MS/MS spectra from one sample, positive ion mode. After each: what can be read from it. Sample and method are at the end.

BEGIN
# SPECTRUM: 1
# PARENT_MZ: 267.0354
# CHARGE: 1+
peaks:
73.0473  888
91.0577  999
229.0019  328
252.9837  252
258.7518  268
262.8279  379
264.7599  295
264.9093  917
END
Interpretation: Likely metal adduct ion. A better scan would help confirm this. RT 14.1 min.

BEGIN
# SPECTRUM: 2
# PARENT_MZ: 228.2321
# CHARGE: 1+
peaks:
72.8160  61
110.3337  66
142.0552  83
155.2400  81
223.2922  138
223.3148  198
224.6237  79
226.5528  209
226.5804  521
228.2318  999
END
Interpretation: Ion formula C14H30NO+; adduct and structure open. A better scan would help confirm this. Some main peaks are unassigned, so the spectrum may be mixed. RT 14.1 min.

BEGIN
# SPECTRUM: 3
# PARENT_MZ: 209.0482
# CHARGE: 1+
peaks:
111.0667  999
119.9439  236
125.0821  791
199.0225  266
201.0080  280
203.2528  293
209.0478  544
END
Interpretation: Likely siloxane background ion. A better scan would help confirm this. RT 14.1 min.

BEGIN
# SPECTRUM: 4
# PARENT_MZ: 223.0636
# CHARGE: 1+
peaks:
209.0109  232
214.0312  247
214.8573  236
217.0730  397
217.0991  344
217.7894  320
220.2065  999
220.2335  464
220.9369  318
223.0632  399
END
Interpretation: Likely metal adduct ion. A better scan would help confirm this. RT 14.1 min.

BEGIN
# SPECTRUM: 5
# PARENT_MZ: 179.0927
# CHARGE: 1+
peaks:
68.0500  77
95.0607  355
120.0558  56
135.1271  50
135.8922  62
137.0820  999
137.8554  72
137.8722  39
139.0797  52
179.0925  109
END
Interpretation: Ion C8H11N4O+, likely [M+H]+ of C8H10N4O; structure open. RT 14.2 min.
Fragment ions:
  179.0925 = precursor
  137.0820 = C6H9N4+ (C2H2O lost)
  120.0558 = C6H6N3+ (C2H5NO lost)
  95.0607 = C5H7N2+ (C3H4N2O lost)
  68.0500 = C4H6N+

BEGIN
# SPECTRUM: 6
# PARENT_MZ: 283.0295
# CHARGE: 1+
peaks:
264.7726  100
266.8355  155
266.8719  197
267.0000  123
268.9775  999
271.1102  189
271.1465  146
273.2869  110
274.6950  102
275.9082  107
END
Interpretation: Likely inorganic or metal-containing ion. A better scan would help confirm this. RT 14.2 min.

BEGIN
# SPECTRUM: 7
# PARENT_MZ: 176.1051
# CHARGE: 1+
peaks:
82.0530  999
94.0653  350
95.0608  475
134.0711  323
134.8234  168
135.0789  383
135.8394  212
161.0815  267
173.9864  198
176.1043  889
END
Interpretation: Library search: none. No confident formula. Small ions: 134.0711 C7H8N3+, 94.0653 C6H8N+. RT 14.2 min.

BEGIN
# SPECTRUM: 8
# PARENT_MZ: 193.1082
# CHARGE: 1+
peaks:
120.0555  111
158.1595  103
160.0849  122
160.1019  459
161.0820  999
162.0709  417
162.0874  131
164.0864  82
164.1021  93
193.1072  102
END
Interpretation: Ion formula C9H13N4O+; adduct and structure open. A better scan would help confirm this. Some main peaks are unassigned, so the spectrum may be mixed. RT 14.2 min.

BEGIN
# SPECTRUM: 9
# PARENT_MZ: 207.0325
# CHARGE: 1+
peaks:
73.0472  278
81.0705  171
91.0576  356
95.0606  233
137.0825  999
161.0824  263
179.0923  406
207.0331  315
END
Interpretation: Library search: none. No confident formula. Small ions: 95.0606 C5H7N2+, 81.0705 C6H9+. RT 14.2 min.

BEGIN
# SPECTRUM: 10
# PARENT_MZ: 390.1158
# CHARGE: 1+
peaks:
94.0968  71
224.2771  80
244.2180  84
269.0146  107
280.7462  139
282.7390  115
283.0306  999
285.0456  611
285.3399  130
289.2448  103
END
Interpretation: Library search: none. Tentative formulas, best first: C23H20NO3S+ (46% of fragment height); C12H25NO11P+ (46% of fragment height). RT 14.2 min.

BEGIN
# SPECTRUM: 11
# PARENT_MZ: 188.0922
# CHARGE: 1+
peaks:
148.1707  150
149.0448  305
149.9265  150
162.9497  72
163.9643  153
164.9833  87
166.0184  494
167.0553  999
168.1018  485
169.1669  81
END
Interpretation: Likely siloxane background ion. A better scan would help confirm this. RT 14.2 min.

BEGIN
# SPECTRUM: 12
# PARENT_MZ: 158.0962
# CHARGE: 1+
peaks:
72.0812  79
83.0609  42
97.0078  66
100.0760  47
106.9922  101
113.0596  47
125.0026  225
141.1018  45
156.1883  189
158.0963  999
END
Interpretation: Tentative composition C11H12N+. A better scan would help confirm this. RT 14.3 min.

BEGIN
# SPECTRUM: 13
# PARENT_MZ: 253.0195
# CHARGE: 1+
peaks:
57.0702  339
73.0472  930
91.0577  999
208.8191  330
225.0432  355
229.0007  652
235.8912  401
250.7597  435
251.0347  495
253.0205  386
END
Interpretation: Reads as iron adduct ion (FeC7H17O4S+). A better scan would help confirm this. RT 14.3 min.

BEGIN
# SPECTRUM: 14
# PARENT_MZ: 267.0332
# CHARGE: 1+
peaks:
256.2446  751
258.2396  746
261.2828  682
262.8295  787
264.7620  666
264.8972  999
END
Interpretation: Likely inorganic or metal-containing ion. A better scan would help confirm this. RT 14.9 min.

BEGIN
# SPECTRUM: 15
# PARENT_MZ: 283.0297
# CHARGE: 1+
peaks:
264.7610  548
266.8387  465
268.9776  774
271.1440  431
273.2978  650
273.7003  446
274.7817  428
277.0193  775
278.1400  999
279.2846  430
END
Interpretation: Likely inorganic or metal-containing ion. A better scan would help confirm this. RT 14.9 min.

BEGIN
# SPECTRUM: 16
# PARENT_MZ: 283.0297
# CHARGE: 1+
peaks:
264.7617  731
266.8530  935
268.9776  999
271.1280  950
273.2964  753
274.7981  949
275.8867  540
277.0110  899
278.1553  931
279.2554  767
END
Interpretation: Likely inorganic or metal-containing ion. A better scan would help confirm this. RT 15.9 min.

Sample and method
Mass spectrometer: Q Exactive HF
Preparation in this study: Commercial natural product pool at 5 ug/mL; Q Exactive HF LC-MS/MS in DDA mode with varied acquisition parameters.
Method: DDA, MS2 resolution 15K
Material: commercial natural products pool
Dose: 5 ug/mL
Dataset: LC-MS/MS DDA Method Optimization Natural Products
Tags: Natural compounds, Parameters, DDA
